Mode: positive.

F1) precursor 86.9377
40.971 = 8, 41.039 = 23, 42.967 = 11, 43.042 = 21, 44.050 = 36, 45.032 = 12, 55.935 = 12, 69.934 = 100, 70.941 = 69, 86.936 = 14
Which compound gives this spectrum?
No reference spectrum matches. No formula scored well.

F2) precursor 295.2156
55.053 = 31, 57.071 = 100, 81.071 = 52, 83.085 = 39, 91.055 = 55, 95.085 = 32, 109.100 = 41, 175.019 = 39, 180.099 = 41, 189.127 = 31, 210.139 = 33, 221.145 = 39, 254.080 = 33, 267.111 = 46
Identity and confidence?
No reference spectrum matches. No formula scored well. Small ions: 95.085 C7H11+, 91.055 C7H7+, 83.085 C6H11+, 81.071 C6H9+, 55.053 C4H7+.

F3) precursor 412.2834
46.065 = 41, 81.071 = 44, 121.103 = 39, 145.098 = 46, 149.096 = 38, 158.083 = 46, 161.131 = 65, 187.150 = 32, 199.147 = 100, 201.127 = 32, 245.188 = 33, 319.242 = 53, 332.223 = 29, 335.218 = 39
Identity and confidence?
Ion formula probably C26H38NO3+. (p = 0.81).
Peak assignments: 332.223: C20H30NO3+ loss of C6H8 | 319.242: C24H31+ loss of C2H7NO3 | 245.188: C17H25O+ loss of C9H13NO2 | 201.127: C14H17O+ | 199.147: C15H19+ | 149.096: C10H13O+ | 81.071: C6H9+ | 46.065: C2H8N+

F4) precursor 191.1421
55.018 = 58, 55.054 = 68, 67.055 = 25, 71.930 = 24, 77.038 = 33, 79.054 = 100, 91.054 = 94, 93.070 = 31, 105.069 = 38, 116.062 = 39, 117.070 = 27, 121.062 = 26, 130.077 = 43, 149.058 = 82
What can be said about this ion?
C13H19O+; most likely C13H18O as [M+H]+. No structure assigned. (p = 0.83).
Peak assignments: 117.070: C9H9+ loss of C4H10O | 105.069: C8H9+ loss of C5H10O | 93.070: C7H9+ loss of C6H10O | 91.054: C7H7+ loss of C6H12O | 79.054: C6H7+ loss of C7H12O | 77.038: C6H5+ loss of C7H14O | 67.055: C5H7+ loss of C8H12O | 55.054: C4H7+ loss of C9H12O | 55.018: C3H3O+ loss of C10H16

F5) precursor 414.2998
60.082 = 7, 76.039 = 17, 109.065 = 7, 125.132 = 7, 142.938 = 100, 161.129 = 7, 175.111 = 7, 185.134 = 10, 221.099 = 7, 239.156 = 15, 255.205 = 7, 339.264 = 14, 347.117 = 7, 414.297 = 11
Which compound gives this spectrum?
Ion formula probably C26H40NO3+. Much of the strong signal is not assigned to this ion.

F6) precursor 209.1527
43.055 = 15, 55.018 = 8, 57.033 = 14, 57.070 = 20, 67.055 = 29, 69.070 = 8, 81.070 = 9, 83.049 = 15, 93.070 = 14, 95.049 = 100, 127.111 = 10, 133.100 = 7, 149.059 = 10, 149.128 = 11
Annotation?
C13H21O2+; most likely C13H20O2 as [M+H]+. No structure assigned. (p = 0.87).
Peak assignments: 133.100: C10H13+ loss of C3H8O2 | 127.111: C8H15O+ loss of C5H6O | 95.049: C6H7O+ loss of C7H14O | 93.070: C7H9+ loss of C6H12O2 | 83.049: C5H7O+ loss of C8H14O | 81.070: C6H9+ loss of C7H12O2 | 69.070: C5H9+ loss of C8H12O2 | 67.055: C5H7+ loss of C8H14O2 | 57.070: C4H9+ loss of C9H12O2 | 57.033: C3H5O+ loss of C10H16O | 55.018: C3H3O+ loss of C10H18O | 43.055: C3H7+ loss of C10H14O2

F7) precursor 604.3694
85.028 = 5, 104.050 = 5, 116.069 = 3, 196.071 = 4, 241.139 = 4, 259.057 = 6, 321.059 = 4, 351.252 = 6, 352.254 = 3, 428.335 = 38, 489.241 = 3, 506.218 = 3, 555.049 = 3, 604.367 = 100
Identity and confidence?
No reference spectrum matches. No formula scored well. Precursor loses C6H8O6 to 428.335. Small ions: 116.069 C5H10NO2+, 104.050 C7H6N+, 85.028 C4H5O2+.

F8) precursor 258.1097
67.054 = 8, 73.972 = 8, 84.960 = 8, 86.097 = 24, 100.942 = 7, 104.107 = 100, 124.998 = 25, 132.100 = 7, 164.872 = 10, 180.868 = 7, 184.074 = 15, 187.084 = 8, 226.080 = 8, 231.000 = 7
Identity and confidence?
Ion formula probably C8H21NO6P+. Likely class: Glycerophospholipids. (p = 0.90).
Peak assignments: 124.998: C2H6O4P+ loss of C6H15NO2 | 104.107: C5H14NO+ loss of C3H7O5P | 86.097: C5H12N+ loss of C3H9O6P | 67.054: C5H7+ loss of C3H14NO6P

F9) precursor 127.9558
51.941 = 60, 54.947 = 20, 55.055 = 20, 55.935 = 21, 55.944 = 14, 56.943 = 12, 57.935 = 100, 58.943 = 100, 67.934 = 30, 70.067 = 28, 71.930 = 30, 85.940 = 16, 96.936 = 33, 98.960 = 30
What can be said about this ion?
Reads as inorganic or metal-containing ion. (p = 0.80).

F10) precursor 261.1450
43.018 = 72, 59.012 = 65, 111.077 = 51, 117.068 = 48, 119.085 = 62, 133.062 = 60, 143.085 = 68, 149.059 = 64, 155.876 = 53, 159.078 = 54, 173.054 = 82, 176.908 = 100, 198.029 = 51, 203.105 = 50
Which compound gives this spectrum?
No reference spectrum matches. No formula scored well. Small ions: 173.054 C6H9N2O4+, 59.012 C2H3O2+, 43.018 C2H3O+.

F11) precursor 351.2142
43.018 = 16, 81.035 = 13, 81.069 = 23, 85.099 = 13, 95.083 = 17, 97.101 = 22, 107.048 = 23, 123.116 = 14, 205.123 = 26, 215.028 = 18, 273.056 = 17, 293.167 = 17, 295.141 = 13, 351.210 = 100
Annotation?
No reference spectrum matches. No formula scored well. Small ions: 123.116 C9H15+, 97.101 C7H13+, 81.035 C5H5O+, 43.018 C2H3O+.

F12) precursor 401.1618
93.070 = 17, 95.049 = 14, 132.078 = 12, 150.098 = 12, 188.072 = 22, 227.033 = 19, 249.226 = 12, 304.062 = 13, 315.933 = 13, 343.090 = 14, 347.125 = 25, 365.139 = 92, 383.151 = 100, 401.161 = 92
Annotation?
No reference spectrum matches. No formula scored well. Precursor loses H2O to 383.151, 2 H2O to 365.139. Small ions: 93.070 C7H9+.

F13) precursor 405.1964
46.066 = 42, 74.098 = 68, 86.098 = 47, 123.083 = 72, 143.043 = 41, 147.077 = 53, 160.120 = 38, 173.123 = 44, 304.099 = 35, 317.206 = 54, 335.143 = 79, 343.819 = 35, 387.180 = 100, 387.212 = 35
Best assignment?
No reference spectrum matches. No formula scored well. Small ions: 46.066 C2H8N+.

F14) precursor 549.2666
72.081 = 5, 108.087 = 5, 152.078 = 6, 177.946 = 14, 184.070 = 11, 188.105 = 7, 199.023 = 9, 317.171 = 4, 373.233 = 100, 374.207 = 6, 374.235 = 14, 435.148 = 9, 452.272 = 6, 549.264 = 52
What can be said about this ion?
Ion formula probably C27H42NaO10+. (p = 0.57).
Peak assignments: 549.264: precursor | 373.233: C21H34NaO4+ loss of C6H8O6 | 317.171: C17H26NaO4+ | 199.023: C8H7O6+

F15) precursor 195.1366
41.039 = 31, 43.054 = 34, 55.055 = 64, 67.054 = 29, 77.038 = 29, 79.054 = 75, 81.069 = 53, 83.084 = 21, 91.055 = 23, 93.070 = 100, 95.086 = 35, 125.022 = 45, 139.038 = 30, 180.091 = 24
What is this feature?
C12H19O2+; most likely C12H18O2 as [M+H]+. No structure assigned. Likely class: Lactones. (p = 0.77).
Peak assignments: 95.086: C7H11+ loss of C5H8O2 | 93.070: C7H9+ loss of C5H10O2 | 91.055: C7H7+ loss of C5H12O2 | 81.069: C6H9+ loss of C6H10O2 | 79.054: C6H7+ loss of C6H12O2 | 77.038: C6H5+ loss of C6H14O2 | 67.054: C5H7+ loss of C7H12O2 | 55.055: C4H7+ loss of C8H12O2 | 43.054: C3H7+ loss of C9H12O2 | 41.039: C3H5+ loss of C9H14O2

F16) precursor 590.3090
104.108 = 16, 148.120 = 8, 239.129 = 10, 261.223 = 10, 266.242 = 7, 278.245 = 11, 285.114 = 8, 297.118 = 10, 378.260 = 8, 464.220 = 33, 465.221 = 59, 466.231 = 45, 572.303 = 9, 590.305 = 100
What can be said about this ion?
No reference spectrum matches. No formula scored well. Small ions: 104.108 C5H14NO+.

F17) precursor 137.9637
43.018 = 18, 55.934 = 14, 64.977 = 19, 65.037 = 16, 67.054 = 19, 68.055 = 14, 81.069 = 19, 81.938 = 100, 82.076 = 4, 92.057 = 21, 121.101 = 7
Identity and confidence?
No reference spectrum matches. No formula scored well.

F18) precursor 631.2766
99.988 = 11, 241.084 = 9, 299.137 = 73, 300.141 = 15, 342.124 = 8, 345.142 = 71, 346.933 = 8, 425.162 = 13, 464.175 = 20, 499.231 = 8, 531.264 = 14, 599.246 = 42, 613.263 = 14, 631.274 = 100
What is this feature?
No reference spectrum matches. No formula scored well. Precursor loses H2O to 613.263, C5H8O4 to 499.231.

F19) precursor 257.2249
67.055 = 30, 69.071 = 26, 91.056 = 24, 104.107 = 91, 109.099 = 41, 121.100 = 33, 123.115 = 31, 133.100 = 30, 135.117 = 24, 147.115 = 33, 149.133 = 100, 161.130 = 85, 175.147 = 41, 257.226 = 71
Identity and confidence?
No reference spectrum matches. No formula scored well. Small ions: 149.133 C11H17+, 135.117 C10H15+, 69.071 C5H9+, 67.055 C5H7+.

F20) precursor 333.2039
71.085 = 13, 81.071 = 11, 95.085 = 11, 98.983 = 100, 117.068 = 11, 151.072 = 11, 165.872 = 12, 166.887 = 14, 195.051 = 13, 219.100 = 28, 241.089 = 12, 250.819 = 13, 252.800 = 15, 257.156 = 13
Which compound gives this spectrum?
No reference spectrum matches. No formula scored well. Small ions: 95.085 C7H11+, 71.085 C5H11+.

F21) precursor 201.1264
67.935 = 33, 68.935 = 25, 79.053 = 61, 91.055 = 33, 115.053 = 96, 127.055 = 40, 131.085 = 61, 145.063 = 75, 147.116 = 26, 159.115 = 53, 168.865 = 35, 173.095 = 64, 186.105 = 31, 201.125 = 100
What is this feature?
Ion formula probably C14H17O+. This scan alone may not settle the call.

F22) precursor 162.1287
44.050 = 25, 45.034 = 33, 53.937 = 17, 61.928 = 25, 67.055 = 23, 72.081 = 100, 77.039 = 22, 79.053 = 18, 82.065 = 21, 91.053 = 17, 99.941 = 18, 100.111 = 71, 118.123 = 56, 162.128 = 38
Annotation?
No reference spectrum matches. No formula scored well. Small ions: 100.111 C6H14N+, 82.065 C5H8N+, 77.039 C6H5+, 67.055 C5H7+, 44.050 C2H6N+.

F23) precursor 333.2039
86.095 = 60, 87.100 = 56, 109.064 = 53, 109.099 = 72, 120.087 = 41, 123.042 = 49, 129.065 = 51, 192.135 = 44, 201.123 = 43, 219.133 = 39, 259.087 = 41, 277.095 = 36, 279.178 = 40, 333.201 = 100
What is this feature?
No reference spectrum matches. No formula scored well. Small ions: 86.095 C5H12N+.

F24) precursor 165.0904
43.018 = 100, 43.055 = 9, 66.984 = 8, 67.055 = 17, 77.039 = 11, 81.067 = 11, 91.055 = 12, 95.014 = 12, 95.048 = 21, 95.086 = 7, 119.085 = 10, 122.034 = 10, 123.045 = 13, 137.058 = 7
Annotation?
C10H13O2+; most likely C10H12O2 as [M+H]+. No structure assigned. (p = 0.84).
Chance of each structure for C10H12O2 [M+H]+: Thymoquinone, CC1=CC(=O)C(C(C)C)=CC1=O: 13% | 1-(4-ethoxyphenyl)ethanone, CCOc1ccc(C(C)=O)cc1: 5% | hinokitiol, CC(C)c1cccc(=O)c(O)c1: 4% | other: 78%
Peak assignments: 137.058: C8H9O2+ loss of C2H4 | 123.045: C7H7O2+ loss of C3H6 | 119.085: C9H11+ loss of CH2O2 | 95.086: C7H11+ loss of C3H2O2 | 95.048: C6H7O+ loss of C4H6O | 91.055: C7H7+ loss of C3H6O2 | 77.039: C6H5+ loss of C4H8O2 | 67.055: C5H7+ loss of C5H6O2 | 43.055: C3H7+ loss of C7H6O2 | 43.018: C2H3O+ loss of C8H10O

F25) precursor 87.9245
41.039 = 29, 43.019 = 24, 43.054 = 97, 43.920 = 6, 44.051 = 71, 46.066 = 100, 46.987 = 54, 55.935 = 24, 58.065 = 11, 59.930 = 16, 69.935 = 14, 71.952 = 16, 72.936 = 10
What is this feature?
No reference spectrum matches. No formula scored well. Precursor loses CO to 59.930.

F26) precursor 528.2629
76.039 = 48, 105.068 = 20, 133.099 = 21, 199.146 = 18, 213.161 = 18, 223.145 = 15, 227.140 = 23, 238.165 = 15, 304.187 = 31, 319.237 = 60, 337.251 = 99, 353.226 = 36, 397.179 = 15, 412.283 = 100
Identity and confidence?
C26H42NO8S+; most likely C26H41NO8S as [M+H]+. No structure assigned. (p = 0.71).
Peak assignments: 337.251: C24H33O+ loss of C2H9NO7S | 238.165: C10H24NO5+ | 199.146: C15H19+ | 76.039: C2H6NO2+

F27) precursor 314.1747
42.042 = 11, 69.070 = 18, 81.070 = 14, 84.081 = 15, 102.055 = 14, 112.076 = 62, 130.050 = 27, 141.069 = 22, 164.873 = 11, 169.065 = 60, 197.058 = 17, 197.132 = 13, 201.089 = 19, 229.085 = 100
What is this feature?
Ion formula probably C19H24NO3+. (p = 0.88).
Peak assignments: 229.085: C14H13O3+ loss of C5H11N | 197.132: C15H17+ loss of C4H7NO3 | 197.058: C13H9O2+ loss of C6H15NO | 169.065: C12H9O+ loss of C7H15NO2 | 141.069: C11H9+ loss of C8H15NO3 | 130.050: C5H8NO3+ loss of C14H16 | 112.076: C6H10NO+ | 102.055: C4H8NO2+ | 84.081: C5H10N+ | 81.070: C6H9+ | 69.070: C5H9+

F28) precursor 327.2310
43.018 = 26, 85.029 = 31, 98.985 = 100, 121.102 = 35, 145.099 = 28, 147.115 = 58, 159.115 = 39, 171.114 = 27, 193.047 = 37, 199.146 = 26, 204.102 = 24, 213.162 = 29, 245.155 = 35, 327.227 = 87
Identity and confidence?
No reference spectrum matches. No formula scored well. Small ions: 85.029 C4H5O2+, 43.018 C2H3O+.

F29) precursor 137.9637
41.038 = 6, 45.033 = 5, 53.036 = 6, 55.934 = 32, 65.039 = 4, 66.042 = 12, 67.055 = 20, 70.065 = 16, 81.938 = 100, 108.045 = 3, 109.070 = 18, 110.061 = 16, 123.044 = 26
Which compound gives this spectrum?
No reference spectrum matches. No formula scored well.

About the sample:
Sample origin: Homo sapiens
Mass spectrometer: 6545 Q-TOF LC/MS
Project: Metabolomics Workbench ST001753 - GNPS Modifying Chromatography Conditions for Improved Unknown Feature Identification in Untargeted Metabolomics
